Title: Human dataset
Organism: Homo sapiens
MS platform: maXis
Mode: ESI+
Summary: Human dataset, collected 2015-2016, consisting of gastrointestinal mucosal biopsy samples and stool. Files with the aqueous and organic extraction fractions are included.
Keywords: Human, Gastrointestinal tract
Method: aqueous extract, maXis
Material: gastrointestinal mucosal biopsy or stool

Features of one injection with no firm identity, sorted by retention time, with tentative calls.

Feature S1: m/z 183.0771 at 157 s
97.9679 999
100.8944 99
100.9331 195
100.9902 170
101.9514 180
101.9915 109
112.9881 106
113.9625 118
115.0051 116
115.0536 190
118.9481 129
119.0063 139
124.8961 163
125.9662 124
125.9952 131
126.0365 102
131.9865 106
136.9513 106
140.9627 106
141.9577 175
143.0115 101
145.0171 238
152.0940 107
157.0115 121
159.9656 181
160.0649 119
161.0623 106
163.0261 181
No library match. Formula: undetermined. By mass alone: 115.0536 C9H7+.

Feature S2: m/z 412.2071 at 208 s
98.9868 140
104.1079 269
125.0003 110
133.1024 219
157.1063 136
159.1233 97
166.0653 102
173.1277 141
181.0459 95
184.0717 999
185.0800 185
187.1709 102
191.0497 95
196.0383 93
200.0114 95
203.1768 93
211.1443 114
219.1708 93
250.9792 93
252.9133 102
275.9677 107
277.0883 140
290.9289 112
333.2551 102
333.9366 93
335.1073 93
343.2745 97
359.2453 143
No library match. Formula: undetermined. By mass alone: 104.1079 C5H14NO+. Often a marker: 104.1079 (choline); isomers are possible.

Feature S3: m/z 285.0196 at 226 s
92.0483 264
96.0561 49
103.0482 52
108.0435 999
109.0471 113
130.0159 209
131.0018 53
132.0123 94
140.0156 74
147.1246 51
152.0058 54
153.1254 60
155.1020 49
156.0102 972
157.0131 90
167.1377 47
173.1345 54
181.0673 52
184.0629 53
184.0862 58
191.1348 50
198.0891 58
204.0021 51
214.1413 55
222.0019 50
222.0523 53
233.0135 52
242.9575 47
[M+H]+ of C10H9ClN4O2S; best candidate, uncertain: Sulfachloropyridazine, Nc1ccc(S(=O)(=O)Nc2ccc(Cl)nn2)cc1. Class: Benzene and substituted derivatives.
Structure candidates for C10H9ClN4O2S [M+H]+, most likely first: Sulfachloropyridazine, Nc1ccc(S(=O)(=O)Nc2ccc(Cl)nn2)cc1 (0.61); Sulfaclozine, Nc1ccc(S(=O)(=O)Nc2cncc(Cl)n2)cc1 (0.05); other (0.34)
Fragment ions: m/z 92.0483 C6H6N+ (loss of C4H4ClN3O2S); m/z 96.0561 C4H6N3+ (loss of C6H4ClNO2S); m/z 108.0435 C6H6NO+ (loss of C4H4ClN3OS); m/z 130.0159 C4H5ClN3+ (loss of C6H5NO2S); m/z 132.0123 C4H6NO2S+ (loss of C6H4ClN3); m/z 140.0156 C6H6NOS+ (loss of C4H4ClN3O); m/z 156.0102 C6H6NO2S+ (loss of C4H4ClN3)

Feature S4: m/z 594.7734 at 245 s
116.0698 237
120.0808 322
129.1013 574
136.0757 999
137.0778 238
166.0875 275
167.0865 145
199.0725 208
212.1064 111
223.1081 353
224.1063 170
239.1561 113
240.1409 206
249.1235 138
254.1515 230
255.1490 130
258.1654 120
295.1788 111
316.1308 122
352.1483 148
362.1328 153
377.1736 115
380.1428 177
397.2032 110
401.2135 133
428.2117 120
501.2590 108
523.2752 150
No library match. Formula: undetermined. By mass alone: 120.0808 C8H10N+, 116.0698 C5H10NO2+. Often a marker: 120.0808 (phenylalanine immonium); isomers are possible.

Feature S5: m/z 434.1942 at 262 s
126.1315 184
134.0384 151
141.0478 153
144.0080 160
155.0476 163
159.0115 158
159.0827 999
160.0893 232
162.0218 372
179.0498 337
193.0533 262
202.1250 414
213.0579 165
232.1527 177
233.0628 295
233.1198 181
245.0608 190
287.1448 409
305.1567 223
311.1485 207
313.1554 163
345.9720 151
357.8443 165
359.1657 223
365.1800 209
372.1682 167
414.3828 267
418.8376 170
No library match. Formula: undetermined.

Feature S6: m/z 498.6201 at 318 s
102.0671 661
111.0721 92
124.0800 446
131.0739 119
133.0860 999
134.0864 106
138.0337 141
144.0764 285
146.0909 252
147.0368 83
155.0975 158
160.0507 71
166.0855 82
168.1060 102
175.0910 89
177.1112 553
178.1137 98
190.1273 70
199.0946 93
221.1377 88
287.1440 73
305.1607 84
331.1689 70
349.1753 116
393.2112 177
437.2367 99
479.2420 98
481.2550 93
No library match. Formula: undetermined. By mass alone: 146.0909 C5H12N3O2+.

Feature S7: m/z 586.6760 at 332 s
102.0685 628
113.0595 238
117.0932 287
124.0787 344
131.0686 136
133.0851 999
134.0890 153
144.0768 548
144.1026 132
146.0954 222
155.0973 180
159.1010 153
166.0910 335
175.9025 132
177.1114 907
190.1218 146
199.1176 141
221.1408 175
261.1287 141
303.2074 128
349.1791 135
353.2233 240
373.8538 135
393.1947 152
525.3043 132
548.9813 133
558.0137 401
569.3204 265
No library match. Formula: undetermined. By mass alone: 144.1026 C7H14NO2+.

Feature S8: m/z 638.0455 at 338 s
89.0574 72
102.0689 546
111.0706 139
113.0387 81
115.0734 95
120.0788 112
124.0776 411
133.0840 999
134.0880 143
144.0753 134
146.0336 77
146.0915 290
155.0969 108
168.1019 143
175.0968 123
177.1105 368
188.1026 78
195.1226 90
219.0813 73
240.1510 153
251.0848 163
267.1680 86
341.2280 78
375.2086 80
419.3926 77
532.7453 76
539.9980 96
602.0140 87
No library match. Formula: undetermined. By mass alone: 144.0753 C5H10N3O2+, 113.0387 C9H5+.
